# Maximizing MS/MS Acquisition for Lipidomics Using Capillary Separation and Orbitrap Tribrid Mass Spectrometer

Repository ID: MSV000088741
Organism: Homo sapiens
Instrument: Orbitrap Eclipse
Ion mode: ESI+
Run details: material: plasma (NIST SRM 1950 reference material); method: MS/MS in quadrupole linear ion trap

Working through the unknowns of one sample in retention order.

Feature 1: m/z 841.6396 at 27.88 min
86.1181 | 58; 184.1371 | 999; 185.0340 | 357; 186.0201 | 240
Tentative composition C47H90N2O8P+. A better scan would help confirm this.

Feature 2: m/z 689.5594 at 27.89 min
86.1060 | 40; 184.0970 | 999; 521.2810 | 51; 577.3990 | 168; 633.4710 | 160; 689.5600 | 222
Tentative composition C38H78N2O6P+.
Peak formulas, by exact mass: 184.0970 C9H14NO3+; 689.5600 precursor

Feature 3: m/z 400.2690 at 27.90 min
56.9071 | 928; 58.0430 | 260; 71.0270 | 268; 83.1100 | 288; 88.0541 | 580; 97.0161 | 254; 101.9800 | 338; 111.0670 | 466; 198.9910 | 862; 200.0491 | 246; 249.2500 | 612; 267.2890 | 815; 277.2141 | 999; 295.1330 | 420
Tentative composition C21H38NO6+. Much of the strong signal is not assigned to this ion.

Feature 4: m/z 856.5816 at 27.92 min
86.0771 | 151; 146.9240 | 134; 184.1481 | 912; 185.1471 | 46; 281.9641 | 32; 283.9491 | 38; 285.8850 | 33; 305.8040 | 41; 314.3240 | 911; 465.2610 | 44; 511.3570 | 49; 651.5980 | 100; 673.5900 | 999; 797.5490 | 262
Composition C48H84NNaO8P+; not identified further. Another ion of the same compound would help confirm this. Much of the strong signal is not assigned to this ion.

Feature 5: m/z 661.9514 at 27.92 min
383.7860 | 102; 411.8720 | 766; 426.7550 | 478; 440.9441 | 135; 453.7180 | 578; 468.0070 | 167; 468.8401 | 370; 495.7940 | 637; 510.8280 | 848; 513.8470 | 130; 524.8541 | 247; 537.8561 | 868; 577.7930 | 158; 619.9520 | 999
Likely inorganic or metal-containing ion.

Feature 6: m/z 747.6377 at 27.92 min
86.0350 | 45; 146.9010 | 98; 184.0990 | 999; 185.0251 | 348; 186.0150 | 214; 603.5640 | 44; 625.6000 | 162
Tentatively the lipid SM 37:0;O2 (C42H87N2O6P, [M+H]+).
Peak formulas, by exact mass: 184.0990 C12H12N2+•; 186.0150 C3H9NO6P+

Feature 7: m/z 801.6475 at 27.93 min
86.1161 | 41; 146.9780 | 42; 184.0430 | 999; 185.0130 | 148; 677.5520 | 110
Tentative composition C45H90N2O7P+. A better scan would help confirm this.

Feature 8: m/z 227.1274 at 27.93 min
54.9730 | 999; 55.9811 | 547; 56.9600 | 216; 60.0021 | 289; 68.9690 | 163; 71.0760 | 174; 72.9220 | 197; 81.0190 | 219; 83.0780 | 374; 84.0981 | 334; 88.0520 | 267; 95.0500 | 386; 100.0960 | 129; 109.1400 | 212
Composition C12H19O4+; not identified further. A better scan would help confirm this. Much of the strong signal is not assigned to this ion.

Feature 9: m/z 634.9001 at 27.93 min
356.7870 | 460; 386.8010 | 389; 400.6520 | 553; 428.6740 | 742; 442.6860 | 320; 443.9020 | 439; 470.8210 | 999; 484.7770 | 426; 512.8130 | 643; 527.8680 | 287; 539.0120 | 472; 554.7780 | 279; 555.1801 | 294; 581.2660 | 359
Likely inorganic or metal-containing ion.

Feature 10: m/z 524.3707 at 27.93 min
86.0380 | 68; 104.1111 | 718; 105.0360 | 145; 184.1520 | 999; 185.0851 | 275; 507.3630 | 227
Composition C26H55NO7P+; not identified further. Much of the strong signal is not assigned to this ion.

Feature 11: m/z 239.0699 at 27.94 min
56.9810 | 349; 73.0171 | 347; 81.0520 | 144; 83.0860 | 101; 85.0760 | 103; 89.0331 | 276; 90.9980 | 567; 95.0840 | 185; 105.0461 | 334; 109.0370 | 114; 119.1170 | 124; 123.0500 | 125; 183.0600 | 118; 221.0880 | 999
No formula scored well. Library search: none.

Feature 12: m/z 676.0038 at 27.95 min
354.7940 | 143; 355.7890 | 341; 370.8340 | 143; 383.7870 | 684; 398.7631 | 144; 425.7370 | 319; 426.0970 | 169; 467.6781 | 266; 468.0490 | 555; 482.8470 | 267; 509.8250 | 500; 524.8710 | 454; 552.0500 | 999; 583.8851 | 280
Likely inorganic or metal-containing ion.

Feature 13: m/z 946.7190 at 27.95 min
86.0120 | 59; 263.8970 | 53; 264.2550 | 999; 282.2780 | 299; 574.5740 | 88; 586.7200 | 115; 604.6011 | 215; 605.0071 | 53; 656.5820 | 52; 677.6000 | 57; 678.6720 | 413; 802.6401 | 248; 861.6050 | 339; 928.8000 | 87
Tentative composition C52H100NO13+. Much of the strong signal is not assigned to this ion.

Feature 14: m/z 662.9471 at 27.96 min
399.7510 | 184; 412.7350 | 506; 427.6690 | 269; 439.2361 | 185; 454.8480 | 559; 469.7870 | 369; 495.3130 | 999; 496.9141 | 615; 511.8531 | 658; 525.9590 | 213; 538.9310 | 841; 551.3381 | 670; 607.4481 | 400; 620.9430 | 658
Likely inorganic or metal-containing ion.

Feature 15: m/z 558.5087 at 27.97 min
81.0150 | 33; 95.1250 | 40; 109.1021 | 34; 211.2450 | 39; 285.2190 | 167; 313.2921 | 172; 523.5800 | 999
Composition C33H68NO5+; not identified further. A better scan would help confirm this. Much of the strong signal is not assigned to this ion.
